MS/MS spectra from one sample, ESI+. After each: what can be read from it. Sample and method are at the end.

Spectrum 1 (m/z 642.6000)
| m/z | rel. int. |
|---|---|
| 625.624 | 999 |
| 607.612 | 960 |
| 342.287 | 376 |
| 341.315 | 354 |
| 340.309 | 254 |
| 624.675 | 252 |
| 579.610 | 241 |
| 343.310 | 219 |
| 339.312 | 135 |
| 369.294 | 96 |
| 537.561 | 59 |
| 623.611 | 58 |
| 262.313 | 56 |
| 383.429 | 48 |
Best ion formula, uncertain: C39H80NO5+. Some main peaks are unassigned, so the spectrum may be mixed. RT = 3692 s

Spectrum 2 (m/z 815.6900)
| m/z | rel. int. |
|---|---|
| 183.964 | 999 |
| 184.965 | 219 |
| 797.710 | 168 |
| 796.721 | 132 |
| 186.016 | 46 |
Best ion formula, uncertain: C47H96N2O6P+. Some main peaks are unassigned, so the spectrum may be mixed. RT = 3694 s

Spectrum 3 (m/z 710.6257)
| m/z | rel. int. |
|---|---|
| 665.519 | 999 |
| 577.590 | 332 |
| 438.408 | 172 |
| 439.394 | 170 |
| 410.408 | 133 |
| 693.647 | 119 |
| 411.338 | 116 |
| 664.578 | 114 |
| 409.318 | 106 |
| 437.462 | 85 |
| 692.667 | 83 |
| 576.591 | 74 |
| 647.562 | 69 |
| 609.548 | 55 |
Best ion formula, uncertain: C43H84NO6+. Some main peaks are unassigned, so the spectrum may be mixed. RT = 3796 s

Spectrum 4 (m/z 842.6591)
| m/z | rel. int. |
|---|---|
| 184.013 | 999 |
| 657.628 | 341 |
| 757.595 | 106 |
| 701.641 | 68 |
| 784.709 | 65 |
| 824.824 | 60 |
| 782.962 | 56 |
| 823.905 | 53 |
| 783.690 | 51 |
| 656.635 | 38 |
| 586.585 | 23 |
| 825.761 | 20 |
Best ion formula, uncertain: C48H93NO8P+. RT = 3858 s.
Peak assignments: 657.628 C41H86O3P+; 701.641 C46H85O4+

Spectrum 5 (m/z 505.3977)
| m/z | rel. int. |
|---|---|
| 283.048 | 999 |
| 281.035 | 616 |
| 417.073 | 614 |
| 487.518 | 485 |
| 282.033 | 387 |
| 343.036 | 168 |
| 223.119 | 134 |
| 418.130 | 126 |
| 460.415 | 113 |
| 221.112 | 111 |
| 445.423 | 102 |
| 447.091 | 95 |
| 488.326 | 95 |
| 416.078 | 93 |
Reads as siloxane background ion. This scan alone may not settle the call. (p = 0.93). RT = 3994 s

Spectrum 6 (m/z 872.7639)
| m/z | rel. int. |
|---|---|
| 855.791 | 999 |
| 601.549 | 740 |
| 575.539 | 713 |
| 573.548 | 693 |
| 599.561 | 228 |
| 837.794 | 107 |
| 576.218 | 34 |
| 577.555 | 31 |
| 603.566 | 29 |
Ion formula C55H102NO6+; adduct and structure open. This scan alone may not settle the call. Some main peaks are unassigned, so the spectrum may be mixed. RT = 4146 s

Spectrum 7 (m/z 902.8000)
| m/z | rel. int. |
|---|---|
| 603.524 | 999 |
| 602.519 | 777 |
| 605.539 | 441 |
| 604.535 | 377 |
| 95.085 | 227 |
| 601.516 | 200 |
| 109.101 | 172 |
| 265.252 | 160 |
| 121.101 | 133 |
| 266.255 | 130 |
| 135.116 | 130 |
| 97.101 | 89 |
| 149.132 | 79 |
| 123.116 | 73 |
Low-mass fragments fit 149.132 C11H17+, 135.116 C10H15+, 123.116 C9H15+, 121.101 C9H13+, 109.101 C8H13+, 97.101 C7H13+, 95.085 C7H11+. Formula: undetermined. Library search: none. RT = 4198 s

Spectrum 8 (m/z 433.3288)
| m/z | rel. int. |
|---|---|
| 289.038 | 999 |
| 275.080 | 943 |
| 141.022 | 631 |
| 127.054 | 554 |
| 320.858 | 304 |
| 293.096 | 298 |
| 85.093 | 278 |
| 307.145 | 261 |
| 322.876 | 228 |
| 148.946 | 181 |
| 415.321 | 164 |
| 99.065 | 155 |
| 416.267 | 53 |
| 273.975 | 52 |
Best ion formula, uncertain: C27H45O4+. Some main peaks are unassigned, so the spectrum may be mixed. RT = 4271 s

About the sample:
Source: Mus musculus
Mass spectrometer: LTQ Orbitrap Velos
Sample: method: lipidomics LC-MS/MS positive mode, LTQ Orbitrap Velos; material: lung; time: 7 days
Study: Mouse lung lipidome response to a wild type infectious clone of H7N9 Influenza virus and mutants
